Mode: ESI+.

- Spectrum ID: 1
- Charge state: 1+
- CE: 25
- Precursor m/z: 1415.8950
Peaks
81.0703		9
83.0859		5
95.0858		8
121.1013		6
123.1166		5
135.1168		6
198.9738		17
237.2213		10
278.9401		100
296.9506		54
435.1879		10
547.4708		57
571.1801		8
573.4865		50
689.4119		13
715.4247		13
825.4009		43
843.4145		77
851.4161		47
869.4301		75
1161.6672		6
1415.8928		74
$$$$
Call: Fragments with one fitting formula: 135.1168 C10H15+, 121.1013 C9H13+, 95.0858 C7H11+, 81.0703 C6H9+. RT 929 s.

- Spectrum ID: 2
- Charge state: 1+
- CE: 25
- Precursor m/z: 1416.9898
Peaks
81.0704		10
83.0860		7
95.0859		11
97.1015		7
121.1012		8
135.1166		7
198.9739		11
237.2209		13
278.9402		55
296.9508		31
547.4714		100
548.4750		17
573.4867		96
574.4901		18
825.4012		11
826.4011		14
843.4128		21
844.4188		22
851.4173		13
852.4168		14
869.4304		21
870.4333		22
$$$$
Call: Fragments with one fitting formula: 135.1166 C10H15+, 121.1012 C9H13+, 97.1015 C7H13+, 95.0859 C7H11+, 83.0860 C6H11+, 81.0704 C6H9+. RT 929 s.

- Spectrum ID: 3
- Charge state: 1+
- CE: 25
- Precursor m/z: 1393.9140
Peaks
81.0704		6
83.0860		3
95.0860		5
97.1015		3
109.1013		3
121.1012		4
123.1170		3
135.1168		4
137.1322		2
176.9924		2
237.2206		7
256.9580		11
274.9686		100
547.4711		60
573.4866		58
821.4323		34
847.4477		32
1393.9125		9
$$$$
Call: Tentatively the lipid CL 66:5 (C75H136O17P2, [M+Na]+). Much of the strong signal is not assigned to this ion. RT 929 s.

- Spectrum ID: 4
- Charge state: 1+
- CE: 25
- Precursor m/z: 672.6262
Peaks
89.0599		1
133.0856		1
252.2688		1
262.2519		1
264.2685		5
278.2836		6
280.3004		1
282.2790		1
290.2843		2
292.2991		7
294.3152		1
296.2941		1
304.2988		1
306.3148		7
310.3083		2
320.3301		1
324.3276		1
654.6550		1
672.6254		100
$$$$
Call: Composition C42H83NNaO3+; not identified further. This ion alone may not settle the call. RT 930 s.

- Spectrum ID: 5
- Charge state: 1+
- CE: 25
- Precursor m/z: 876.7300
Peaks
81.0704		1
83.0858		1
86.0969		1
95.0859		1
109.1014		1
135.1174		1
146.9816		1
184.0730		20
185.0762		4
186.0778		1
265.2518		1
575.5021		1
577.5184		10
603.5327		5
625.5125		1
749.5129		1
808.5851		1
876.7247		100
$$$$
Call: Tentatively the lipid PC 42:0 (C50H100NO8P, [M+H]+). What was isolated is the M+2 isotope of that ion. RT 931 s.

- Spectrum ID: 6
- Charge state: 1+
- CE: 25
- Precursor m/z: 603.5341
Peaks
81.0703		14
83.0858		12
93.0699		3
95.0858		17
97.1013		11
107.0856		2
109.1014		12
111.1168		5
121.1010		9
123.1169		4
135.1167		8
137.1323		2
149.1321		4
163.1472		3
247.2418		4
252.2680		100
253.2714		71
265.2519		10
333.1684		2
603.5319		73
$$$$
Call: Best ion formula, uncertain: C39H71O4+. The call may need more than this one scan. Much of the strong signal is not assigned to this ion. The spectrum may be mixed. RT 931 s.

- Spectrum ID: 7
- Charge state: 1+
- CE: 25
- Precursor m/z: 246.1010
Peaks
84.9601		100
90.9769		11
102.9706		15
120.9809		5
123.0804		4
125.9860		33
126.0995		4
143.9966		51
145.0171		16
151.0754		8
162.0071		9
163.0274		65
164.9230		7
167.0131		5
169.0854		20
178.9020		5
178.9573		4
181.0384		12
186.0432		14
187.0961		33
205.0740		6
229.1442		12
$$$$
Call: Likely calcium adduct ion: CaC9H20NO4+. This scan alone may not settle the call. RT 931 s.

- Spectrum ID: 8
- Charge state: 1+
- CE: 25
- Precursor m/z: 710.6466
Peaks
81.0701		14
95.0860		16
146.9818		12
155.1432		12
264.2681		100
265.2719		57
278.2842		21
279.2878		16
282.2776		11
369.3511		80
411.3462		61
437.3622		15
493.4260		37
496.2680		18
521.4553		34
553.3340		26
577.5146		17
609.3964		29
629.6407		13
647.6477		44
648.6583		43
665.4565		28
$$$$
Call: Fragments with one fitting formula: 155.1432 C10H19O+, 95.0860 C7H11+, 81.0701 C6H9+. RT 933 s.

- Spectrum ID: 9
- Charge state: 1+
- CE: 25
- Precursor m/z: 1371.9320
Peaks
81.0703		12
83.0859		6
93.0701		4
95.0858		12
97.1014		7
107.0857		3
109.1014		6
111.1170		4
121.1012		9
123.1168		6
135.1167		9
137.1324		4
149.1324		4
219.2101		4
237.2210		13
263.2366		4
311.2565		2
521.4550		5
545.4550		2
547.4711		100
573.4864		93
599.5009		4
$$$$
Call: Best ion formula, uncertain: C75H137O17P2+. This ion alone may not settle the call. Much of the strong signal is not assigned to this ion. RT 934 s.

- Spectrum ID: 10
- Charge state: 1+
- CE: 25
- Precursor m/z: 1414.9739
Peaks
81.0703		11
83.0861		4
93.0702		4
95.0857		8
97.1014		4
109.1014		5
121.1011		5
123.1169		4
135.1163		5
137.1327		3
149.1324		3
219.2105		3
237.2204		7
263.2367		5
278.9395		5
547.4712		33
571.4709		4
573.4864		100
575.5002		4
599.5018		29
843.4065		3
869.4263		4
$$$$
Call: Best ion formula, uncertain: C77H142NO17P2+. Much of the strong signal is not assigned to this ion. RT 934 s.

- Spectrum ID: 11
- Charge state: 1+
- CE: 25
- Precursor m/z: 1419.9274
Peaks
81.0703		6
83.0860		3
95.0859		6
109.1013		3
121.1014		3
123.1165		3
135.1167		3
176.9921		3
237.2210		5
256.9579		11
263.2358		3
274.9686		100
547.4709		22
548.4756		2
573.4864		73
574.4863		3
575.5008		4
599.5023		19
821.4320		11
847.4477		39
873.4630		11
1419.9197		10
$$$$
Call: Best ion formula, uncertain: C77H138NaO17P2+. Much of the strong signal is not assigned to this ion. RT 934 s.

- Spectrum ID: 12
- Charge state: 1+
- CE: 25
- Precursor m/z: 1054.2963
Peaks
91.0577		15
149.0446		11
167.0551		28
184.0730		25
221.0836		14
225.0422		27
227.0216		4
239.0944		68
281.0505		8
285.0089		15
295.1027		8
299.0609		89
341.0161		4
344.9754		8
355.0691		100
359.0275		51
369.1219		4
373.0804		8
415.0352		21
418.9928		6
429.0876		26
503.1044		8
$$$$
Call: Reads as siloxane background ion. RT 935 s.

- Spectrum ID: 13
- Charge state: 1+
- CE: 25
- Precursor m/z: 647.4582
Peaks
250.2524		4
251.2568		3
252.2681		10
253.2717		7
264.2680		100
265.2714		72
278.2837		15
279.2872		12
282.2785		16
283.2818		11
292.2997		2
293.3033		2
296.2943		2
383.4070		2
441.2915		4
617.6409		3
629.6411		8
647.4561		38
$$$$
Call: Composition C42H64O3P+; not identified further. This scan alone may not settle the call. Much of the strong signal is not assigned to this ion. The spectrum may be mixed. RT 935 s.

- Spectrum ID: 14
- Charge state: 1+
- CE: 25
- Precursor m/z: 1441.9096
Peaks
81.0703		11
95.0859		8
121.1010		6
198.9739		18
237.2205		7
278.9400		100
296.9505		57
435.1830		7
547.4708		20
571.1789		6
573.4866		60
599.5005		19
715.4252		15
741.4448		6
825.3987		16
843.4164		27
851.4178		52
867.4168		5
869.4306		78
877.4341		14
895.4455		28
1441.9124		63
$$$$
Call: Fragments with one fitting formula: 121.1010 C9H13+, 95.0859 C7H11+, 81.0703 C6H9+. RT 935 s.

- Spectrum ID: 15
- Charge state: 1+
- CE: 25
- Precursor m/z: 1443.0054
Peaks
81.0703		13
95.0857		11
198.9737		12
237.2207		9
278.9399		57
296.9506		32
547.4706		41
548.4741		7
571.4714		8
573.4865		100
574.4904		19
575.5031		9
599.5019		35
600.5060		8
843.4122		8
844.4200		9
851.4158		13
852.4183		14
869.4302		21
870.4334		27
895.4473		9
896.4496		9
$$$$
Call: Fragments with one fitting formula: 95.0857 C7H11+, 81.0703 C6H9+. RT 937 s.

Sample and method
Sample origin: Homo sapiens
MS platform: ABI Sciex 6600 TripleTOF
Sample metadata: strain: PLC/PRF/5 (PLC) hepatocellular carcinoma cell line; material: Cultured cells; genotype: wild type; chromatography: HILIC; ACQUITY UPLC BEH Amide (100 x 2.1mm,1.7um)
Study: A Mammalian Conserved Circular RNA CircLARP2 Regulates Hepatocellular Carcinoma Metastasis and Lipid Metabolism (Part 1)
